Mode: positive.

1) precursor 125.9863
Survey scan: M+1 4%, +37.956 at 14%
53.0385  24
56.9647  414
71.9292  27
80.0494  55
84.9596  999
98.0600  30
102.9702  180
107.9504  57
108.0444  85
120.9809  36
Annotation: Reads as calcium adduct ion (CaC3H4NO2+). (p = 0.65). It comes off at 0.8 min. Energy setting: 35.

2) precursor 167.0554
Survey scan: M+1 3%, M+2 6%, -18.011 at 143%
73.0469  111
75.0262  81
84.9598  66
91.0575  75
93.0368  62
93.0700  40
121.0844  90
149.0453  794 = C5H9O5+ loss of H2O
151.0244  999 = C4H7O6+ loss of CH4
167.0558  559 = C5H11O6+ (precursor)
Annotation: Tentative composition C5H11O6+. This spectrum alone may not be enough to confirm it. (p = 0.58). It comes off at 0.1 min. Energy setting: 35.
Possible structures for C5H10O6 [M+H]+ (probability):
- Xylonic acid, O=C(O)C(O)C(O)C(O)CO (0.18)
- Xylan,Birch, OC1OC(O)C(O)C(O)C1O (0.04)
- other (0.78)

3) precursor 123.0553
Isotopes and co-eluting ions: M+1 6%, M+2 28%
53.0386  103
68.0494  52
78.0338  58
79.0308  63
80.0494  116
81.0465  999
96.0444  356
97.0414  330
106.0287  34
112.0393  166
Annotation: The ion is C6H7N2O+. Some main peaks are unassigned, so the spectrum may be mixed. It comes off at 0.5 min. Energy setting: 35.

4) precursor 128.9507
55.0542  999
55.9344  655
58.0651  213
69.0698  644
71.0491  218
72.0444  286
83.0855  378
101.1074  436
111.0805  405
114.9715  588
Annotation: Tentative composition C2H3Cl2O2+. This spectrum alone may not be enough to confirm it. Some main peaks are unassigned, so the spectrum may be mixed. The spectrum may be mixed. It comes off at 0.1 min. Energy setting: 35.

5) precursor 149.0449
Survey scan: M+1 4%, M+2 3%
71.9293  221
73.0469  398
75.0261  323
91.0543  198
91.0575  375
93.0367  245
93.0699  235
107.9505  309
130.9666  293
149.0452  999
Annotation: Possibly a dimer of the ion at 75.0261. It comes off at 0.1 min. Energy setting: 35.

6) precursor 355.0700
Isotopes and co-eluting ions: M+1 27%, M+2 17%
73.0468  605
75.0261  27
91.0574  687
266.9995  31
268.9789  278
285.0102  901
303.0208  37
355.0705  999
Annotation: Reads as siloxane background ion. (p = 0.95). It comes off at 0.7 min. Energy setting: 35.

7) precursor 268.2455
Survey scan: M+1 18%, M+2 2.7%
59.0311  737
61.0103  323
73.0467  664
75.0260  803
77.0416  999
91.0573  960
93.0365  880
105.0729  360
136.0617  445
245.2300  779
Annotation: No annotation. It comes off at 0.4 min. Energy setting: 35.

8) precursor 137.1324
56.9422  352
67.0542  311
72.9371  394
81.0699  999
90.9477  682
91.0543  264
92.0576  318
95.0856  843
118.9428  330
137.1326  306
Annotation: The ion is C10H17+. The spectrum may be mixed. It comes off at 0.3 min. Energy setting: 35.

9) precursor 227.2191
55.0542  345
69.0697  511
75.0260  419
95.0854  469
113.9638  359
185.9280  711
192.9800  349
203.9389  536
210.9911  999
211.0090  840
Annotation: Unassigned. The spectrum may be mixed. It comes off at 0.6 min. Energy setting: 35.

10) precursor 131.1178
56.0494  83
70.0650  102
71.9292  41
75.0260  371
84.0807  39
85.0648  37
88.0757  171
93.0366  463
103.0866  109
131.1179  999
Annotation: The ion is C6H15N2O+. May be an in-source fragment. The spectrum may be mixed. It comes off at 0.2 min. Energy setting: 35.

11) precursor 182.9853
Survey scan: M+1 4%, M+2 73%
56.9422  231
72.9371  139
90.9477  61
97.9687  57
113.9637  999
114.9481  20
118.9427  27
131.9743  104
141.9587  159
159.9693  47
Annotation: Reads as inorganic or metal-containing ion. (p = 0.80). It comes off at 0.0 min. Energy setting: 35.

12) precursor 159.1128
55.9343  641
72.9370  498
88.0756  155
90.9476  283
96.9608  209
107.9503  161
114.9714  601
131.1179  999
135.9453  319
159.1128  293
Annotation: Tentatively 4-(2-hydroxyethyl)piperazine-1-carbaldehyde, O=CN1CCN(CCO)CC1 or a related isomer (C7H14N2O2, [M+H]+). Some main peaks are unassigned, so the spectrum may be mixed. The spectrum may be mixed. It comes off at 0.2 min. Energy setting: 35.

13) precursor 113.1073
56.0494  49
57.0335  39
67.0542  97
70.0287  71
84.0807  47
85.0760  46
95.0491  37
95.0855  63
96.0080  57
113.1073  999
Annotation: Likely formula C6H12N2 ([M+H]+, ion C6H13N2+). The spectrum may be mixed. It comes off at 0.1 min. Energy setting: 35.

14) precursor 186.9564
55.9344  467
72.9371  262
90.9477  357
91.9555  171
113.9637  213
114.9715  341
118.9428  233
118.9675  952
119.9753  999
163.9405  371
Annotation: Reads as inorganic or metal-containing ion. (p = 0.80). It comes off at 0.1 min. Energy setting: 35.

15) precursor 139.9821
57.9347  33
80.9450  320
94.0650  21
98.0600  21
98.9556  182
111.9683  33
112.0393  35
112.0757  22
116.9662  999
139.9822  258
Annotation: Reads as inorganic or metal-containing ion. (p = 0.80) The spectrum may be mixed. It comes off at 0.5 min. Energy setting: 35.

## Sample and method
Organism: Homo sapiens
Instrument: Thermo Orbitrap Fusion Lumos Tribrid
Study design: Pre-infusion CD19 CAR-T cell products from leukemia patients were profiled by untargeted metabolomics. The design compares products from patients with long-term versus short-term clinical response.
Run details: method: reversed-phase positive mode; clinical group: leukemia; material: pre-infusion CD19 CAR-T cells; outcome: Short term responders; sample source: CAR-T cells
Dataset: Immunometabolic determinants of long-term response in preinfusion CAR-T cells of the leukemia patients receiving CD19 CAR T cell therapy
